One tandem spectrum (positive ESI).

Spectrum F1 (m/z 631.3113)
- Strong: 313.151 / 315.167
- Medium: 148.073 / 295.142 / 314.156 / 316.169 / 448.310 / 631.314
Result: Best ion formula, uncertain: C33H44N4NaO7+. Another ion of the same compound would help confirm this. (p = 0.65). Eluted at 4.5 min.
